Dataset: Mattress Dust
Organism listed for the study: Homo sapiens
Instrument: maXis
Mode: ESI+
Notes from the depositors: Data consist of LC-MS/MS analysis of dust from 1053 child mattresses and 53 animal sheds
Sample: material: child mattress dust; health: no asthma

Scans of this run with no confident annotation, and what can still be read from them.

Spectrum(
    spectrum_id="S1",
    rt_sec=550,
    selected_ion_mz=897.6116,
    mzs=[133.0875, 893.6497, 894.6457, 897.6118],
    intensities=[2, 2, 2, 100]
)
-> Ion formula C44H90NaO16+; adduct and structure open. Another ion of the same compound would help confirm this.

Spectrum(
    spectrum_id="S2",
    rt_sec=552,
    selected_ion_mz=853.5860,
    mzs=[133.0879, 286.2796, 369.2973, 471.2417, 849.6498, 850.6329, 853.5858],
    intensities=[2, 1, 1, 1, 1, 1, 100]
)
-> Ion formula C42H86NaO15+; adduct and structure open. Another ion of the same compound would help confirm this.

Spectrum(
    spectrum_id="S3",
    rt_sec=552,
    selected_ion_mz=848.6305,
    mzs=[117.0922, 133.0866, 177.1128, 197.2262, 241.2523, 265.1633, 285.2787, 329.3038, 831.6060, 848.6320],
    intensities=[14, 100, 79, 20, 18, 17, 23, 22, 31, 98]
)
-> Best ion formula, uncertain: C42H90NO15+.
Assigned peaks: 117.0922: C6H13O2+; 177.1128: C8H17O4+; 197.2262: C14H29+; 241.2523: C16H33O+; 265.1633: C12H25O6+; 285.2787: C18H37O2+; 329.3038: C20H41O3+; 831.6060: C42H87O15+; 848.6320: C42H90NO15+ (precursor)
Structure candidates for C42H86O15 [M+NH4]+, most likely first: CCCCCCCCCCCCCCOCCOCCOCCOCCOCCOCCOCCOCCOCCOCCOCCOCCOCCOCCO (21%); not listed (79%)

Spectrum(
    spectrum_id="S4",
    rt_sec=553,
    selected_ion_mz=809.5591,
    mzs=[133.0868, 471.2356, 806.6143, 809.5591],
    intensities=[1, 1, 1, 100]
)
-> Ion formula C40H82NaO14+; adduct and structure open. Another ion of the same compound would help confirm this.

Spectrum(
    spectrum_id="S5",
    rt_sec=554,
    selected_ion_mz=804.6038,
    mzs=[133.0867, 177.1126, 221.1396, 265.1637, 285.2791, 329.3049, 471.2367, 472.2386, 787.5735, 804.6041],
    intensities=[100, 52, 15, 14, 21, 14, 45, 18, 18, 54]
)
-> Tentatively CCCCCCCCCCCCCCOCCOCCOCCOCCOCCOCCOCCOCCOCCOCCOCCOCCOCCO or a related isomer (C40H82O14, [M+NH4]+).
Assigned peaks: 177.1126: C8H17O4+; 221.1396: C10H21O5+; 265.1637: C12H25O6+; 285.2791: C18H37O2+; 329.3049: C20H41O3+; 787.5735: C40H83O14+; 804.6041: C40H86NO14+ (precursor)
Structure candidates for C40H82O14 [M+NH4]+, most likely first: CCCCCCCCCCCCCCOCCOCCOCCOCCOCCOCCOCCOCCOCCOCCOCCOCCOCCO (37%); not listed (63%)

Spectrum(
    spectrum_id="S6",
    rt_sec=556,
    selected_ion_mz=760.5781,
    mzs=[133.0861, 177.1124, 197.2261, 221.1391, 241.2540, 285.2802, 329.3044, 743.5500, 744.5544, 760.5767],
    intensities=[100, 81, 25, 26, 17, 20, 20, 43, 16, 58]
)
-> Tentatively CCCCCCCCCCCCCCOCCOCCOCCOCCOCCOCCOCCOCCOCCOCCOCCOCCO or a related isomer (C38H78O13, [M+NH4]+).
Assigned peaks: 177.1124: C8H17O4+; 197.2261: C14H29+; 221.1391: C10H21O5+; 241.2540: C16H33O+; 285.2802: C18H37O2+; 329.3044: C20H41O3+; 743.5500: C38H79O13+; 760.5767: C38H82NO13+ (precursor)
Structure candidates for C38H78O13 [M+NH4]+, most likely first: CCCCCCCCCCCCCCOCCOCCOCCOCCOCCOCCOCCOCCOCCOCCOCCOCCO (38%); not listed (62%)

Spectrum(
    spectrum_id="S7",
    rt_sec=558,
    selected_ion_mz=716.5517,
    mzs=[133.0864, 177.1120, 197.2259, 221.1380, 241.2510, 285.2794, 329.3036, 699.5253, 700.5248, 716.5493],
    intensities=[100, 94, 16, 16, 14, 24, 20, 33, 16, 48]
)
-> Ion C36H78NO12+, likely [M+NH4]+ of C36H74O12; structure open.
Assigned peaks: 177.1120: C8H17O4+; 197.2259: C14H29+; 221.1380: C10H21O5+; 241.2510: C16H33O+; 285.2794: C18H37O2+; 329.3036: C20H41O3+; 699.5253: C36H75O12+; 700.5248: C35H74NO12+; 716.5493: C36H78NO12+ (precursor)
Structure candidates for C36H74O12 [M+NH4]+, most likely first: CCCCCCCCCCCCCCOCCOCCOCCOCCOCCOCCOCCOCCOCCOCCOCCO (43%); not listed (57%)

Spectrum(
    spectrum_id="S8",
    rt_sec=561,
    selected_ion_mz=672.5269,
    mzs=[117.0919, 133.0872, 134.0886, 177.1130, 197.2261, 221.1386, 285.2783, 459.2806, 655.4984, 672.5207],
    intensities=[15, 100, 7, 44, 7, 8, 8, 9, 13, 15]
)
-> Tentatively CCCCCCCCCCCCCCOCCOCCOCCOCCOCCOCCOCCOCCOCCOCCO or a related isomer (C34H70O11, [M+NH4]+).
Assigned peaks: 117.0919: C6H13O2+; 177.1130: C8H17O4+; 197.2261: C14H29+; 221.1386: C10H21O5+; 285.2783: C18H37O2+; 459.2806: C20H43O11+; 655.4984: C34H71O11+; 672.5207: C34H74NO11+ (precursor)
Structure candidates for C34H70O11 [M+NH4]+, most likely first: CCCCCCCCCCCCCCOCCOCCOCCOCCOCCOCCOCCOCCOCCOCCO (51%); not listed (49%)

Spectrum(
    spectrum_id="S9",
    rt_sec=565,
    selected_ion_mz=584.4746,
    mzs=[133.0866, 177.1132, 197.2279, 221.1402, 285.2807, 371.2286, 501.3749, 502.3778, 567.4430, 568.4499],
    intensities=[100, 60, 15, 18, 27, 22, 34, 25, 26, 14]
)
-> Tentatively CCCCCCCCCCCCCCOCCOCCOCCOCCOCCOCCOCCOCCO or a related isomer (C30H62O9, [M+NH4]+). Class: Organooxygen compounds.
Assigned peaks: 177.1132: C8H17O4+; 197.2279: C14H29+; 221.1402: C10H21O5+; 285.2807: C18H37O2+; 371.2286: C16H35O9+; 567.4430: C30H63O9+
Structure candidates for C30H62O9 [M+NH4]+, most likely first: CCCCCCCCCCCCCCOCCOCCOCCOCCOCCOCCOCCOCCO (51%); not listed (49%)

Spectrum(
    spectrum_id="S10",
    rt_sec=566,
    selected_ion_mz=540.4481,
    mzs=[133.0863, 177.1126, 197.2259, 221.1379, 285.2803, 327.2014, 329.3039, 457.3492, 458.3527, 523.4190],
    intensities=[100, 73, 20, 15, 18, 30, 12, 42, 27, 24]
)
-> Ion C28H62NO8+, likely [M+NH4]+ of C28H58O8; structure open. A better scan would help confirm this.
Assigned peaks: 197.2259: C14H29+; 285.2803: C18H37O2+; 327.2014: C14H31O8+; 523.4190: C28H59O8+
Structure candidates for C28H58O8 [M+NH4]+, most likely first: CCCCCCCCCCCCCCOCCOCCOCCOCCOCCOCCOCCO (36%); not listed (64%)

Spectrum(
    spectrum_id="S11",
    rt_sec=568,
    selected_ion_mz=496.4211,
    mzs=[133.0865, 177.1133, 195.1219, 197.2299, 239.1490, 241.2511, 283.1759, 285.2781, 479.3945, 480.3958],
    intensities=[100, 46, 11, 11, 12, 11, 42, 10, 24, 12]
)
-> Ion C26H58NO7+, likely [M+NH4]+ of C26H54O7; structure open. A better scan would help confirm this.
Assigned peaks: 195.1219: C8H19O5+; 239.1490: C10H23O6+; 241.2511: C16H33O+; 283.1759: C12H27O7+; 479.3945: C26H55O7+
Structure candidates for C26H54O7 [M+NH4]+, most likely first: 3,6,9,12,15,18-Hexaoxadotriacontan-1-ol, CCCCCCCCCCCCCCOCCOCCOCCOCCOCCOCCO (35%); CCCCCCCCCCCCC(C)OCCOCCOCCOCCOCCOCCO (in silico) (6%); not listed (59%)

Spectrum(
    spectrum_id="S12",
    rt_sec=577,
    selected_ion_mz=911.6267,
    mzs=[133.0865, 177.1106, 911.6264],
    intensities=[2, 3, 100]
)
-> Ion C45H92NaO16+, likely [M+Na]+ of C45H92O16; structure open. Another ion of the same compound would help confirm this.
Assigned peaks: 177.1106: C8H17O4+; 911.6264: C45H92NaO16+ (precursor)

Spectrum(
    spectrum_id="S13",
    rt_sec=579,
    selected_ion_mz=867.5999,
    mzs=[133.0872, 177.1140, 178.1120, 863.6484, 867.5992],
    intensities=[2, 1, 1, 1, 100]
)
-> Tentatively CCCCCCCCCCCCCCCOCCOCCOCCOCCOCCOCCOCCOCCOCCOCCOCCOCCOCCOCCO or a related isomer (C43H88O15, [M+Na]+). A better scan would help confirm this.
Assigned peaks: 177.1140: C8H17O4+; 867.5992: C43H88NaO15+ (precursor)
Structure candidates for C43H88O15 [M+Na]+, most likely first: CCCCCCCCCCCCCCCOCCOCCOCCOCCOCCOCCOCCOCCOCCOCCOCCOCCOCCOCCO (52%); not listed (48%)

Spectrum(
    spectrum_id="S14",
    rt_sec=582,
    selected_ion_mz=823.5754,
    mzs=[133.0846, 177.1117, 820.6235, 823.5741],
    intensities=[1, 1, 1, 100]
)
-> Ion C41H84NaO14+, likely [M+Na]+ of C41H84O14; structure open. Class: Organooxygen compounds. Another ion of the same compound would help confirm this.
Assigned peaks: 177.1117: C8H17O4+; 823.5741: C41H84NaO14+ (precursor)

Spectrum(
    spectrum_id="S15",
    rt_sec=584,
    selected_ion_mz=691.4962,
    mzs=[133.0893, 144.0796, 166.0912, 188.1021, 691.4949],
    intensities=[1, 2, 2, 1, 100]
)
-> Ion C35H72NaO11+, likely [M+Na]+ of C35H72O11; structure open. A better scan would help confirm this.
Structure candidates for C35H72O11 [M+Na]+, most likely first: CCCCCCCCCCCCCCCOCCOCCOCCOCCOCCOCCOCCOCCOCCOCCO (32%); CCCCCCCCCCCCCOCCOCCOCCOCCOCCOCCOCCOCCOCCOCCOCC (6%); CCCCCCCCCCCCOCC(C)OCC(C)OCC(C)OCCOCCOCCOCCOCCOCCOCCO (3%); not listed (59%)

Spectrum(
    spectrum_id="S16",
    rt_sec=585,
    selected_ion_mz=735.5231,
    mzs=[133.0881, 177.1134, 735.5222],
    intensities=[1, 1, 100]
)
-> Ion formula C37H76NaO12+; adduct and structure open. Another ion of the same compound would help confirm this.

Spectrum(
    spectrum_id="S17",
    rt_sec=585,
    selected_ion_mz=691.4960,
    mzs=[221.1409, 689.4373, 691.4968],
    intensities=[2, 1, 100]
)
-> Best ion formula, uncertain: C35H72NaO11+. Another ion of the same compound would help confirm this.

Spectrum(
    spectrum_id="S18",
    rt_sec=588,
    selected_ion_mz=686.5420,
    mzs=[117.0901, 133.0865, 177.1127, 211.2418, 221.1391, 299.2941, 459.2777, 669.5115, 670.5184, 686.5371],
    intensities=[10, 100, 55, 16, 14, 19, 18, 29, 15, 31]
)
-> Ion C35H76NO11+, likely [M+NH4]+ of C35H72O11; structure open. A better scan would help confirm this.
Assigned peaks: 117.0901: C6H13O2+; 177.1127: C8H17O4+; 211.2418: C15H31+; 221.1391: C10H21O5+; 299.2941: C19H39O2+; 459.2777: C20H43O11+; 669.5115: C35H73O11+; 686.5371: C35H76NO11+ (precursor)
Structure candidates for C35H72O11 [M+NH4]+, most likely first: CCCCCCCCCCCCCCCOCCOCCOCCOCCOCCOCCOCCOCCOCCOCCO (33%); not listed (67%)

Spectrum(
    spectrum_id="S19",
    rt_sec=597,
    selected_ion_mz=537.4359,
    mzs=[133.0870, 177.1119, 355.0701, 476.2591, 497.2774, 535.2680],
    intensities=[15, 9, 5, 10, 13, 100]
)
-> Best ion formula, uncertain: C29H61O8+. A better scan would help confirm this. Much of the strong signal is not assigned to this ion.

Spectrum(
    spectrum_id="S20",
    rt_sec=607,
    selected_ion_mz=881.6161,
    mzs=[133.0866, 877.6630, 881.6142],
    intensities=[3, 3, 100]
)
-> Tentatively CCCCCCCCCCCCCCCCOCCOCCOCCOCCOCCOCCOCCOCCOCCOCCOCCOCCOCCOCCO or a related isomer (C44H90O15, [M+Na]+). Another ion of the same compound would help confirm this.

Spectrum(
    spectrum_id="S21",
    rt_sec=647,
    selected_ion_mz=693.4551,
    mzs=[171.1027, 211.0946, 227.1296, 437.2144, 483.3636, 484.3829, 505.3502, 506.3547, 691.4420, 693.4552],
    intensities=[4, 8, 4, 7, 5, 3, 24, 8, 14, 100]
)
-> Best ion formula, uncertain: C37H66NaO10+.
Assigned peaks: 171.1027: C9H15O3+; 227.1296: C12H19O4+; 437.2144: C21H34NaO8+; 693.4552: C37H66NaO10+ (precursor)

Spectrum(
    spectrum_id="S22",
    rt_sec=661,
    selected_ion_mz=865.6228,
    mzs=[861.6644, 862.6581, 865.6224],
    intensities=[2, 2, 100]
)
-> Best ion formula, uncertain: C44H90NaO14+. Another ion of the same compound would help confirm this.

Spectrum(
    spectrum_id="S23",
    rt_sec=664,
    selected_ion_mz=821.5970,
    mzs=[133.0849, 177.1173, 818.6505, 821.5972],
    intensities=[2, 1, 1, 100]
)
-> Best ion formula, uncertain: C42H86NaO13+. A better scan would help confirm this.

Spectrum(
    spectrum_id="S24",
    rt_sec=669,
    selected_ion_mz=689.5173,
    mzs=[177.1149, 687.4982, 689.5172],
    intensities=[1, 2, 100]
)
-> Best ion formula, uncertain: C38H74O8P+. A better scan would help confirm this.

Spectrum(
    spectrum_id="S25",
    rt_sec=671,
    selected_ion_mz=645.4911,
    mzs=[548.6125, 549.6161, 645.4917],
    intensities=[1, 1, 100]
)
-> Best ion formula, uncertain: C34H70NaO9+. Another ion of the same compound would help confirm this.

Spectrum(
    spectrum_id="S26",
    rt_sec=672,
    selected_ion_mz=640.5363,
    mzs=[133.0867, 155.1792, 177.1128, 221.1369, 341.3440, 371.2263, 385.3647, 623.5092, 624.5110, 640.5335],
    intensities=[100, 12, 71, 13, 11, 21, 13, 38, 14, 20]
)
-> Tentatively CCCCCCCCCCCCCCCCCCOCCOCCOCCOCCOCCOCCOCCOCCO or a related isomer (C34H70O9, [M+NH4]+).
Assigned peaks: 155.1792: C11H23+; 341.3440: C22H45O2+; 371.2263: C16H35O9+; 623.5092: C34H71O9+; 640.5335: C34H74NO9+ (precursor)
Structure candidates for C34H70O9 [M+NH4]+, most likely first: CCCCCCCCCCCCCCCCCCOCCOCCOCCOCCOCCOCCOCCOCCO (52%); not listed (48%)

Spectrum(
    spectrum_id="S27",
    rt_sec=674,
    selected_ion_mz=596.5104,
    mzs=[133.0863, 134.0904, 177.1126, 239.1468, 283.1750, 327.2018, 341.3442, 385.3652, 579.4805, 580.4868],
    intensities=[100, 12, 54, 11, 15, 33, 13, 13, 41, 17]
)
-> Tentatively CCCCCCCCCCCCCCCCCCOCCOCCOCCOCCOCCOCCOCCO or a related isomer (C32H66O8, [M+NH4]+).
Assigned peaks: 239.1468: C10H23O6+; 283.1750: C12H27O7+; 327.2018: C14H31O8+; 579.4805: C32H67O8+
Structure candidates for C32H66O8 [M+NH4]+, most likely first: CCCCCCCCCCCCCCCCCCOCCOCCOCCOCCOCCOCCOCCO (52%); not listed (48%)

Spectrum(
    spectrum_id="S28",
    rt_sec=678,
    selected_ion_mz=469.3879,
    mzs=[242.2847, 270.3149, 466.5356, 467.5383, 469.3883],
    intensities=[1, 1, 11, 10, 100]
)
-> Ion formula C26H54NaO5+; adduct and structure open. Another ion of the same compound would help confirm this.

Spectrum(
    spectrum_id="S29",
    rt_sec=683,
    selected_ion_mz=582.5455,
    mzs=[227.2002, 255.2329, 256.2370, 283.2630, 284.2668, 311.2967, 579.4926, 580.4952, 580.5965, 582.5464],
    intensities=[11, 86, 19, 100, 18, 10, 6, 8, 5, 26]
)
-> Best ion formula, uncertain: C36H72NO4+.
Assigned peaks: 227.2002: C14H27O2+; 255.2329: C16H31O2+; 283.2630: C18H35O2+; 311.2967: C20H39O2+; 582.5464: C36H72NO4+ (precursor)

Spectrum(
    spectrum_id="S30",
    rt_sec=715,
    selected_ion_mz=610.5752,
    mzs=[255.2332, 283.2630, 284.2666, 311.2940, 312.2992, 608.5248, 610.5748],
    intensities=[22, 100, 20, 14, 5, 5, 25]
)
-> Best ion formula, uncertain: C38H76NO4+.
Assigned peaks: 255.2332: C16H31O2+; 283.2630: C18H35O2+; 311.2940: C20H39O2+; 610.5748: C38H76NO4+ (precursor)
Structure candidates for C38H76NO4 [M]+, most likely first: bis(2-hexadecanoyloxyethyl)-dimethylazanium, CCCCCCCCCCCCCCCC(=O)OCC[N+](C)(C)CCOC(=O)CCCCCCCCCCCCCCC (36%); not listed (64%)

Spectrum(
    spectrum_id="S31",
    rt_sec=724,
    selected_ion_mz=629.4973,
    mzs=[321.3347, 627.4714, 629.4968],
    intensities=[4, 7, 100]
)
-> Best ion formula, uncertain: C38H70KO4+. Another ion of the same compound would help confirm this.

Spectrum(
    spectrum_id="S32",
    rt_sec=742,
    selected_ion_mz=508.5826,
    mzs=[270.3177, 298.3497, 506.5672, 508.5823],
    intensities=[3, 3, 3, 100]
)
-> Best ion formula, uncertain: C35H74N+.
Assigned peaks: 270.3177: C18H40N+; 298.3497: C20H44N+; 508.5823: C35H74N+ (precursor)
Structure candidates for C35H73N [M+H]+, most likely first: N-heptadecyl-N-methylheptadecan-1-amine, CCCCCCCCCCCCCCCCCN(C)CCCCCCCCCCCCCCCCC (11%); CCCCCN(CCCCCCCCCCCCC(C)C)CCCCCCCCCCCCC(C)C (3%); not listed (86%)

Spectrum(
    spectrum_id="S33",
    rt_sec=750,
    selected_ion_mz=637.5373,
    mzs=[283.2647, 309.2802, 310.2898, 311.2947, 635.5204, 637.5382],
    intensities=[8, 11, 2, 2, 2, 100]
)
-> Formula candidates: C39H73O6+ 0.33. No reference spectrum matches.

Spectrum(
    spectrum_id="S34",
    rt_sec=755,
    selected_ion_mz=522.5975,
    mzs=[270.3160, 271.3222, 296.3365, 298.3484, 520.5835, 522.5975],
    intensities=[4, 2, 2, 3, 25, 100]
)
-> Ion formula C36H76N+; adduct and structure open.
